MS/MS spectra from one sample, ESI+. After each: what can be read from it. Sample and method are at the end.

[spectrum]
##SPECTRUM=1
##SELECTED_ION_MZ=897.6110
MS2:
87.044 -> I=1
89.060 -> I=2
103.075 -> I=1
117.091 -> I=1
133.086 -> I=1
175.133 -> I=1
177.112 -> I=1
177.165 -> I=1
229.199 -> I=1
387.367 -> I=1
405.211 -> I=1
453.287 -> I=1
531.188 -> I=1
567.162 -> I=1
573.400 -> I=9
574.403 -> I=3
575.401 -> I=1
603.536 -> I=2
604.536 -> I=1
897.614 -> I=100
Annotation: Fragments with one fitting formula: 89.060 C4H9O2+, 87.044 C4H7O2+. Observed at 29.0 min.

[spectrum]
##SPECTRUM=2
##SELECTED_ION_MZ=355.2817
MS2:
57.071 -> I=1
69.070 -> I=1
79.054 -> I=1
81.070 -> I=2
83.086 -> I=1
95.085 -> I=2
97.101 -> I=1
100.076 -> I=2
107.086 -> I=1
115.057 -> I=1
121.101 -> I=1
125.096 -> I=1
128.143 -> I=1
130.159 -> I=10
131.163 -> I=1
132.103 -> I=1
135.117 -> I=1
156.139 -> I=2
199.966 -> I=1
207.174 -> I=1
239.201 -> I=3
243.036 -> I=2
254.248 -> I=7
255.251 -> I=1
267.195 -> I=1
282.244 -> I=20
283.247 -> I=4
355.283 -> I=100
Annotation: The ion is C19H40NaO4+. Another ion of the same compound would help confirm this. Observed at 28.9 min.

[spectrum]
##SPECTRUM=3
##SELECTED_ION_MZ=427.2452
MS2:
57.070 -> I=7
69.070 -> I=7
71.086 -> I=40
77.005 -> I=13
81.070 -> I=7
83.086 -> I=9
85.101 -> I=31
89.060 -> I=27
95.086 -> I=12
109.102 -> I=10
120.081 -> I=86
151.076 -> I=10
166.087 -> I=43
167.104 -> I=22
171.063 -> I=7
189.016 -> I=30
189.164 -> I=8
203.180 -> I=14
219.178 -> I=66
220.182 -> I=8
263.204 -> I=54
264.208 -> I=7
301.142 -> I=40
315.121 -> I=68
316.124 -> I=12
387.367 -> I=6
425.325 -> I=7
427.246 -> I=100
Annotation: Fragments with one fitting formula: 120.081 C8H10N+, 109.102 C8H13+, 95.086 C7H11+, 89.060 C4H9O2+, 85.101 C6H13+, 83.086 C6H11+, 81.070 C6H9+, 71.086 C5H11+, 69.070 C5H9+, 57.070 C4H9+. Candidate ion formulas, none certain: C22H39N2O2S2+ 0.22. Observed at 29.1 min.

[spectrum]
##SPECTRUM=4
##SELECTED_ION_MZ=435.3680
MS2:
57.070 -> I=9 (C4H9+)
59.049 -> I=7 (C3H7O+)
69.070 -> I=15 (C5H9+)
71.086 -> I=100 (C5H11+)
72.089 -> I=6
83.085 -> I=9 (C6H11+)
85.101 -> I=6 (C6H13+)
89.060 -> I=9
91.054 -> I=4
95.086 -> I=4 (C7H11+)
97.101 -> I=4
109.101 -> I=4 (C8H13+)
117.091 -> I=6 (C6H13O2+)
183.077 -> I=16
224.111 -> I=6
282.221 -> I=4
322.253 -> I=29
323.258 -> I=5
433.355 -> I=8
435.365 -> I=9 (C24H51O6+ precursor)
Annotation: Best ion formula, uncertain: C24H51O6+. This spectrum alone may not be enough to confirm it. Estimated probability 0.61. Observed at 28.8 min.
Candidates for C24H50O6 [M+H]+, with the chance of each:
- CCCCCCCCCCCCCCOCCOCCOCCOCCOCCO: 0.25
- not listed: 0.75

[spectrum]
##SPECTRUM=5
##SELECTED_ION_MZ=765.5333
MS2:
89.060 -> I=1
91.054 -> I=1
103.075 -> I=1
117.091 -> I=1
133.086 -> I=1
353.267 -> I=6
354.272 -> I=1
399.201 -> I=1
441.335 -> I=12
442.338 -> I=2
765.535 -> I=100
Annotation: Fragments with one fitting formula: 133.086 C6H13O3+, 91.054 C7H7+, 89.060 C4H9O2+. Observed at 29.4 min.

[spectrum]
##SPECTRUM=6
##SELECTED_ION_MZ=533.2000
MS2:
71.085 -> I=4 (C5H11+)
116.024 -> I=13 (C6H5NaO+•)
117.031 -> I=100 (C6H6NaO+)
118.035 -> I=7
180.993 -> I=15 (C6H6NaO3S+)
229.199 -> I=25 (C14H29S+)
230.202 -> I=3
235.204 -> I=3
289.217 -> I=3
311.236 -> I=15 (C20H32NaO+)
312.240 -> I=4
347.219 -> I=10 (C19H32NaO4+)
361.184 -> I=6
362.187 -> I=7
363.181 -> I=8
375.197 -> I=42
376.201 -> I=10
469.238 -> I=4
530.375 -> I=5
531.377 -> I=5
533.201 -> I=11 (C26H38NaO6S2+ precursor)
Annotation: C26H38NaO6S2+; most likely C26H38O6S2 as [M+Na]+. No structure assigned. Estimated probability 0.79. Observed at 29.5 min.
Candidates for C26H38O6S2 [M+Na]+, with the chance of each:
- CCCCCCCCCCCCCC(S(=O)(=O)Oc1ccccc1)S(=O)(=O)Oc1ccccc1 (in silico): 0.14
- not listed: 0.86

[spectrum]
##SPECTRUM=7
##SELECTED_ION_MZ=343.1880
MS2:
71.086 -> I=7 (C5H11+)
79.054 -> I=7 (C6H7+)
81.070 -> I=6 (C6H9+)
83.086 -> I=11 (C6H11+)
91.054 -> I=100 (C7H7+)
92.058 -> I=7
95.087 -> I=7
105.070 -> I=6 (C8H9+)
109.102 -> I=6
117.070 -> I=7 (C9H9+)
119.086 -> I=8 (C9H11+)
121.100 -> I=6
142.122 -> I=7
183.186 -> I=10
189.014 -> I=12
226.218 -> I=13
231.064 -> I=12 (C11H12NaO4+)
239.202 -> I=12 (C15H27O2+)
249.185 -> I=8 (C16H25O2+ (C3H3NaO2 lost))
257.227 -> I=6
274.035 -> I=6
287.240 -> I=8
301.142 -> I=14 (C16H22NaO4+ (C3H6 lost))
302.148 -> I=6
305.250 -> I=7
340.333 -> I=8
341.267 -> I=24
343.192 -> I=26 (C19H28NaO4+ precursor)
Annotation: Best ion formula, uncertain: C19H28NaO4+. Estimated probability 0.87. Observed at 29.1 min.

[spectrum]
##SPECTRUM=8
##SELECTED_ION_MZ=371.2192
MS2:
67.054 -> I=15 (C5H7+)
69.070 -> I=21 (C5H9+)
71.085 -> I=16 (C5H11+)
81.070 -> I=35 (C6H9+)
83.085 -> I=19 (C6H11+)
91.053 -> I=12 (C7H7+)
93.070 -> I=17 (C7H9+)
95.086 -> I=27 (C7H11+)
97.102 -> I=14 (C7H13+)
107.086 -> I=15 (C8H11+)
109.102 -> I=21 (C8H13+)
121.102 -> I=14 (C9H13+)
123.117 -> I=12 (C9H15+)
135.117 -> I=12 (C10H15+)
174.128 -> I=13
203.072 -> I=45
259.095 -> I=17 (C13H16NaO4+)
261.221 -> I=12 (C18H29O+)
271.243 -> I=10
279.231 -> I=20
294.216 -> I=28
295.217 -> I=12
368.389 -> I=24
368.427 -> I=72
369.299 -> I=9
369.392 -> I=17
369.429 -> I=32
371.221 -> I=100 (C21H32NaO4+ precursor)
Annotation: Best ion formula, uncertain: C21H32NaO4+. Estimated probability 0.79. Observed at 29.3 min.

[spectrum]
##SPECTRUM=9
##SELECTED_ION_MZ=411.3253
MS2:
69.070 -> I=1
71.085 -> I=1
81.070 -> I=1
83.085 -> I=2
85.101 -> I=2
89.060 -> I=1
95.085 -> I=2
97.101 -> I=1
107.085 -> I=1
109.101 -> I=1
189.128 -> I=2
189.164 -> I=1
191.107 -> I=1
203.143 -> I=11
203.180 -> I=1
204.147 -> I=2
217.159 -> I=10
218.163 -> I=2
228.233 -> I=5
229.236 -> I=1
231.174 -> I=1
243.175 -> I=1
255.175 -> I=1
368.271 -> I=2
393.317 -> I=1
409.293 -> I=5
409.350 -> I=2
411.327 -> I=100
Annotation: Fragments with one fitting formula: 109.101 C8H13+, 97.101 C7H13+, 95.085 C7H11+, 89.060 C4H9O2+, 85.101 C6H13+, 83.085 C6H11+, 81.070 C6H9+, 71.085 C5H11+, 69.070 C5H9+. Observed at 29.2 min.

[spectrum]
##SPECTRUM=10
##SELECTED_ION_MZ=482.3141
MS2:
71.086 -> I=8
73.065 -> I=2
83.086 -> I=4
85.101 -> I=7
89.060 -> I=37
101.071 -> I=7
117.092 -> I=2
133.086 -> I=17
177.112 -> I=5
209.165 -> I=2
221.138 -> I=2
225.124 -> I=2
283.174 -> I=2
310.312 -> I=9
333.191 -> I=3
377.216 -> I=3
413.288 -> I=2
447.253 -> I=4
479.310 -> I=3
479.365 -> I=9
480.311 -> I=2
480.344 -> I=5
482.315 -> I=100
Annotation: Fragments with one fitting formula: 117.092 C6H13O2+, 101.071 C4H9N2O+, 89.060 C4H9O2+, 85.101 C6H13+, 83.086 C6H11+, 73.065 C4H9O+, 71.086 C5H11+. Observed at 28.8 min.

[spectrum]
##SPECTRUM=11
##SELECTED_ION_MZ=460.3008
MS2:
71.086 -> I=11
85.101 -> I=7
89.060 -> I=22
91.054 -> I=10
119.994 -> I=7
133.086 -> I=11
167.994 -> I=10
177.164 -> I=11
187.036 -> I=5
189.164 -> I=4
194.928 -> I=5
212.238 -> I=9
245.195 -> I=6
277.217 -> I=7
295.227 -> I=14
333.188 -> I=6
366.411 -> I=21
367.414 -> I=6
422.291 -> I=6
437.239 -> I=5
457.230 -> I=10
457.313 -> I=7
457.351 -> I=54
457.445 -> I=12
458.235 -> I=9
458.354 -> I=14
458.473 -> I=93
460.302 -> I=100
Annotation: Fragments with one fitting formula: 91.054 C7H7+, 89.060 C4H9O2+, 85.101 C6H13+, 71.086 C5H11+. Observed at 29.0 min.

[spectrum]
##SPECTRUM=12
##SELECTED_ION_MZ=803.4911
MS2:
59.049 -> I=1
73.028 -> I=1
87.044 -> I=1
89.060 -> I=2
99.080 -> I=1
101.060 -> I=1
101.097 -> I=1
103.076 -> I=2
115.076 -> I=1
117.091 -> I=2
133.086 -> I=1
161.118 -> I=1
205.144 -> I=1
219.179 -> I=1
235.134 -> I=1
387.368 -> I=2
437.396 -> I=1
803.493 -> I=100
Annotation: Fragments with one fitting formula: 133.086 C6H13O3+, 117.091 C6H13O2+, 115.076 C6H11O2+, 103.076 C5H11O2+, 101.097 C6H13O+, 101.060 C5H9O2+, 89.060 C4H9O2+, 87.044 C4H7O2+, 73.028 C3H5O2+, 59.049 C3H7O+. Observed at 28.8 min.

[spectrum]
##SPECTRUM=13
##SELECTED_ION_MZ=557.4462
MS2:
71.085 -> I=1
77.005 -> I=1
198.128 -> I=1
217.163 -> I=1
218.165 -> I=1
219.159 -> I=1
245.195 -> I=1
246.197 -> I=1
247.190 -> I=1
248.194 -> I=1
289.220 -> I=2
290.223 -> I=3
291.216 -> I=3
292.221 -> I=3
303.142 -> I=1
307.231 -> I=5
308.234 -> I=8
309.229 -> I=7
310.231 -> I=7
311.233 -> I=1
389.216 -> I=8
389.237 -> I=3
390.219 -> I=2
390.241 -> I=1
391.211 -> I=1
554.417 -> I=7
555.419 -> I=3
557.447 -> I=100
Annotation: Fragments with one fitting formula: 71.085 C5H11+. Observed at 29.2 min.

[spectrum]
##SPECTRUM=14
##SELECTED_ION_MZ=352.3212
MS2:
67.054 -> I=35 (C5H7+)
69.070 -> I=25 (C5H9+)
71.086 -> I=20 (C5H11+)
79.054 -> I=8 (C6H7+)
81.070 -> I=84 (C6H9+)
82.073 -> I=9
83.086 -> I=30 (C6H11+)
90.055 -> I=7
91.054 -> I=24 (C7H7+)
93.070 -> I=12 (C7H9+)
95.086 -> I=100 (C7H11+)
96.089 -> I=8
97.064 -> I=8 (C6H9O+)
97.101 -> I=16 (C7H13+)
107.086 -> I=12 (C8H11+)
109.101 -> I=43 (C8H13+)
121.101 -> I=16 (C9H13+)
123.117 -> I=26 (C9H15+)
135.117 -> I=12 (C10H15+)
137.133 -> I=9 (C10H17+)
153.127 -> I=9 (C10H17O+)
195.175 -> I=7 (C13H23O+)
208.013 -> I=8
225.221 -> I=12 (C15H29O+)
307.301 -> I=7 (C21H39O+ (CH3NO lost))
317.285 -> I=14 (C22H37O+ (H2O + NH3 lost))
335.295 -> I=23 (C22H39O2+ (NH3 lost))
336.298 -> I=7
Annotation: C22H42NO2+; most likely C22H38O2 as [M+NH4]+. No structure assigned. Estimated probability 0.83. Observed at 29.4 min.

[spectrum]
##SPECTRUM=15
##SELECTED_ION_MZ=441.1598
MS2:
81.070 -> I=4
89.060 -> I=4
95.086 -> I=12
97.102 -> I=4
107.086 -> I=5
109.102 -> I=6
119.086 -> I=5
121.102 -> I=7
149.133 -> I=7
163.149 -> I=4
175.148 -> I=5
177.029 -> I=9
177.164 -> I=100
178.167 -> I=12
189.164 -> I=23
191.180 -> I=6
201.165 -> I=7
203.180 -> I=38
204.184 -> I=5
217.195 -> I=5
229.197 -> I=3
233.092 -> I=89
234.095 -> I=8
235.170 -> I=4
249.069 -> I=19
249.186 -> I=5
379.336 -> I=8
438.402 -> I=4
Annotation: Fragments with one fitting formula: 149.133 C11H17+, 121.102 C9H13+, 119.086 C9H11+, 109.102 C8H13+, 107.086 C8H11+, 95.086 C7H11+. Candidate ion formulas, none certain: C22H25N4O4S+ 0.09. Observed at 29.0 min.

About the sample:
Instrument: maXis
Preparation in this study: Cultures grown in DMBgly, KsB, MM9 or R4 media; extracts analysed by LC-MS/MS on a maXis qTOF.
This injection: run type: medium control; medium: KsB
Study: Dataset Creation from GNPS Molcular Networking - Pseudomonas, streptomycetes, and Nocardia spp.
